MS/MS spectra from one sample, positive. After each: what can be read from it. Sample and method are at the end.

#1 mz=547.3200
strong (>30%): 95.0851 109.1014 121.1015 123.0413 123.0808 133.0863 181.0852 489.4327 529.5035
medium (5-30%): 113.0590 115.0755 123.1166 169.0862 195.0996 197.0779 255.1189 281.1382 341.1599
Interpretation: Low-mass fragments fit 133.0863 C6H13O3+, 123.1166 C9H15+, 123.0808 C8H11O+, 121.1015 C9H13+, 115.0755 C6H11O2+, 109.1014 C8H13+, 95.0851 C7H11+. Formula: undetermined. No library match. Eluted at 11.5 min.

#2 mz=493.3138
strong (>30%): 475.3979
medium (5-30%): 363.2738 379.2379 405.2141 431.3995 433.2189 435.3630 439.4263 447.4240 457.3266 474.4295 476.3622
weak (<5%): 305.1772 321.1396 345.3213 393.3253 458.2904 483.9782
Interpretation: Composition C26H46NaO7+; not identified further. Another ion of the same compound would help confirm this. Eluted at 6.2 min.

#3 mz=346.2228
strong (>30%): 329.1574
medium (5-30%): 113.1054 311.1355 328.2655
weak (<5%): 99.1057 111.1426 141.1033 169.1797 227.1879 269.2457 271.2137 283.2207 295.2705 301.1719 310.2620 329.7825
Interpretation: Composition C17H32NO6+; not identified further. This scan alone may not settle the call. Some main peaks are unassigned, so the spectrum may be mixed. Eluted at 1.9 min.

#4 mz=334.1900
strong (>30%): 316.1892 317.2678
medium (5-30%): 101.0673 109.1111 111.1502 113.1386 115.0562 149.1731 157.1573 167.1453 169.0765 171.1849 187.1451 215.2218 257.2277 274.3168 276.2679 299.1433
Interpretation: Low-mass fragments fit 171.1849 C10H23N2+. Formula: undetermined. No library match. Eluted at 10.9 min.

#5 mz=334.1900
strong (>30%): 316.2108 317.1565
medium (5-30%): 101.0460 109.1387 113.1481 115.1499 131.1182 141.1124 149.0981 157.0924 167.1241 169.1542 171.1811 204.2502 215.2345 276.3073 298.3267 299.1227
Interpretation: Low-mass fragments fit 131.1182 C6H15N2O+. Formula: undetermined. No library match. Eluted at 9.9 min.

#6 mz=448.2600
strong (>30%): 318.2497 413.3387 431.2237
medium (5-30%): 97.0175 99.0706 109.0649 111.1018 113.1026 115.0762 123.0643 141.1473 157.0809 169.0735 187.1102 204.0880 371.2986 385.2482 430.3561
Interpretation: Low-mass fragments fit 115.0762 C6H11O2+, 109.0649 C7H9O+. Formula: undetermined. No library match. Eluted at 1.5 min.

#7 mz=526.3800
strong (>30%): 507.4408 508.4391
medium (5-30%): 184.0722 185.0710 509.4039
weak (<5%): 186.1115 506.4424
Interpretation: Best ion formula, uncertain: C26H55NO7P+. What was isolated is the M+2 isotope of that ion. Eluted at 9.3 min.

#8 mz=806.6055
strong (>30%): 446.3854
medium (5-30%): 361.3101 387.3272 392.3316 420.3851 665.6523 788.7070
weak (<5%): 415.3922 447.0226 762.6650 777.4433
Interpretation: Composition C47H85NO7P+; not identified further. This scan alone may not settle the call. Eluted at 23.1 min.

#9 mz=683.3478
strong (>30%): 369.1832 [C19H30O5P+] 543.1917 [C25H37O9P2+] 571.2234 [C27H41O9P2+] 599.2543 [C29H45O9P2+ loss of C6H12] 627.2861 [C31H49O9P2+ loss of C4H8] 683.3488 [precursor]
medium (5-30%): 181.0264 [C5H10O5P+] 259.1101 [C12H20O4P+] 283.1101 [C14H20O4P+] 313.1205 [C15H22O5P+] 655.3169 [C33H53O9P2+ loss of C2H4]
weak (<5%): 175.0159 227.0473 231.0785 339.1728 397.2147 487.1291 515.1614
Interpretation: Best ion formula, uncertain: C35H57O9P2+. Another ion of the same compound would help confirm this. (p = 0.73). Eluted at 8.6 min.

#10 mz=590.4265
strong (>30%): 104.1070 133.0862 291.2325 [C19H31O2+] 531.2493
medium (5-30%): 121.0650 [C8H9O+] 146.9821 147.0807 [C10H11O+] 165.0914 [C10H13O2+] 177.1124 209.1176 [C12H17O3+] 247.2063 [C17H27O+]
weak (<5%): 131.0705 149.0963 191.1073 273.2222 385.2742 407.2565 447.2604
Interpretation: Composition C31H60NO9+; not identified further. Likely class: Phenol ethers. (p = 0.98). Eluted at 6.6 min.

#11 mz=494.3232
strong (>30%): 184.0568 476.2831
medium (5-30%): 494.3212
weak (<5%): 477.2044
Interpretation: Best ion formula, uncertain: C24H49NO7P+. This scan alone may not settle the call. Eluted at 6.4 min.

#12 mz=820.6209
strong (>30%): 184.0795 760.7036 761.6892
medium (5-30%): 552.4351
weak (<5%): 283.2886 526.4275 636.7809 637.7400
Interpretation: Best ion formula, uncertain: C48H87NO7P+. Some main peaks are unassigned, so the spectrum may be mixed. Eluted at 21.6 min.

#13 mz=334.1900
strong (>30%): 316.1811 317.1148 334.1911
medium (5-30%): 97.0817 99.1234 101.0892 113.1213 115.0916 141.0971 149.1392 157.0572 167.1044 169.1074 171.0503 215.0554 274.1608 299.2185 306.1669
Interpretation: Neutral losses: H2O to 316.1811. Low-mass fragments fit 149.1392 C5H17N4O+. Formula: undetermined. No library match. Eluted at 14.3 min.

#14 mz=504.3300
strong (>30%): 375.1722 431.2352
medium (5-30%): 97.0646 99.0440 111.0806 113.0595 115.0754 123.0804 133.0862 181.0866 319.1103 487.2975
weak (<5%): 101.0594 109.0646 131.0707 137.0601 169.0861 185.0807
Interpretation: Low-mass fragments fit 133.0862 C6H13O3+, 115.0754 C6H11O2+, 111.0806 C7H11O+. Formula: undetermined. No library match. Eluted at 5.2 min.

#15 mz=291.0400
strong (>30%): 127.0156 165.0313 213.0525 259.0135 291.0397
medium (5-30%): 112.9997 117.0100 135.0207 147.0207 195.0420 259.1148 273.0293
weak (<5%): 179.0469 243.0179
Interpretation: Likely metal adduct ion. (p = 0.50). Eluted at 2.5 min.

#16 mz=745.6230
strong (>30%): 184.0867 604.6391 [C41H82NO+]
medium (5-30%): 603.8961 727.7267
Interpretation: C42H86N2O6P+; most likely C42H85N2O6P as [M+H]+. No structure assigned. This scan alone may not settle the call. (p = 0.75). Eluted at 21.3 min.

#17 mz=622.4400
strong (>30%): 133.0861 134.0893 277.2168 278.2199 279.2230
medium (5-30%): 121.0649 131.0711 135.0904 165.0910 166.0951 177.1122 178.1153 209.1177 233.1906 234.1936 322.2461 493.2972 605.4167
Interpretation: Low-mass fragments fit 133.0861 C6H13O3+, 131.0711 C6H11O3+, 121.0649 C8H9O+. Formula: undetermined. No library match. Eluted at 5.8 min.

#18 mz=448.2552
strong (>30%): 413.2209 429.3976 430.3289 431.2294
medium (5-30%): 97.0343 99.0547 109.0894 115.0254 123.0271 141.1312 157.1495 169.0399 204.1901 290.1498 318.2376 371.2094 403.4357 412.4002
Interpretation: Neutral losses: NH3 to 431.2294. Low-mass fragments fit 99.0547 C4H7N2O+. Formula: undetermined. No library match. Eluted at 8.8 min.

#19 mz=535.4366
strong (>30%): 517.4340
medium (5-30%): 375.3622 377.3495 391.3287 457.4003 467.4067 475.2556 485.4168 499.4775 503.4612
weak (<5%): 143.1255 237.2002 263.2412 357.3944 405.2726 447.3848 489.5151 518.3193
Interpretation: Best ion formula, uncertain: C33H59O5+. This scan alone may not settle the call. Eluted at 9.8 min.

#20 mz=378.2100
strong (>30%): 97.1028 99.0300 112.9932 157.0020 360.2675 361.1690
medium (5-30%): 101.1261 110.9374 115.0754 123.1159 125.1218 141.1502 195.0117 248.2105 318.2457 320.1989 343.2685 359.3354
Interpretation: Formula: undetermined. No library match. Eluted at 9.1 min.

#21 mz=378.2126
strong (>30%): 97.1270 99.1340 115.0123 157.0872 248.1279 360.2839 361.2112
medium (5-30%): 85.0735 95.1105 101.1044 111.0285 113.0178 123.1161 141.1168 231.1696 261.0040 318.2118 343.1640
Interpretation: Low-mass fragments fit 123.1161 C9H15+. Formula: undetermined. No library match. Eluted at 2.4 min.

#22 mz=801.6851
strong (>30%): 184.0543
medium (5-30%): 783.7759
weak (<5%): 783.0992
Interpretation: Best ion formula, uncertain: C46H94N2O6P+. This scan alone may not settle the call. Some main peaks are unassigned, so the spectrum may be mixed. Eluted at 24.1 min.

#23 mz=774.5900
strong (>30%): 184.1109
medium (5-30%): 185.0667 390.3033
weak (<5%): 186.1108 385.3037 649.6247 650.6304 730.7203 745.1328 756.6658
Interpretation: Best ion formula, uncertain: C46H80NO8+. This scan alone may not settle the call. Eluted at 20.0 min.

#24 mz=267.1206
strong (>30%): 267.1208 [precursor]
medium (5-30%): 169.0863 [C9H13O3+ loss of C3H7NaO2] 179.1048 [C9H16NaO2+ loss of C3H4O3] 193.0839 [C9H14NaO3+ loss of C3H6O2] 209.0789 [C9H14NaO4+ loss of C3H6O]
weak (<5%): 109.0650 [C7H9O+] 121.1011 [C9H13+] 123.0417 [C5H8NaO2+] 123.0806 [C8H11O+] 153.0525 [C6H10NaO3+] 169.0471 [C6H10NaO4+ loss of C6H10O] 179.0683 [C8H12NaO3+ loss of C4H8O2] 207.1004 [C10H16NaO3+ loss of C2H4O2] 209.1172 [C12H17O3+ loss of H3NaO2] 221.1167 249.1109 [C12H18NaO4+ loss of H2O] 249.1488 249.1853
Interpretation: C12H20NaO5+; most likely C12H20O5 as [M+Na]+. No structure assigned. (p = 0.82). Eluted at 2.8 min.

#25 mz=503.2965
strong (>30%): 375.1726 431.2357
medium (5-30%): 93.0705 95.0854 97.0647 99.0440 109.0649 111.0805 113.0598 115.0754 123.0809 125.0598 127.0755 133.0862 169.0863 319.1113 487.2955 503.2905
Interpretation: Low-mass fragments fit 133.0862 C6H13O3+, 127.0755 C7H11O2+, 125.0598 C7H9O2+, 123.0809 C8H11O+, 113.0598 C6H9O2+, 109.0649 C7H9O+, 95.0854 C7H11+, 93.0705 C7H9+. Formula: undetermined. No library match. Eluted at 5.1 min.

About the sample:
Species: Homo sapiens
MS platform: LTQ Velos ETD
Preparation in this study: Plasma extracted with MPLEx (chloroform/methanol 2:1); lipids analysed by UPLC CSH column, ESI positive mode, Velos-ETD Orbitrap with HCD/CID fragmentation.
Method: LC-MS/MS lipidomics, positive mode
Material: blood plasma
Study: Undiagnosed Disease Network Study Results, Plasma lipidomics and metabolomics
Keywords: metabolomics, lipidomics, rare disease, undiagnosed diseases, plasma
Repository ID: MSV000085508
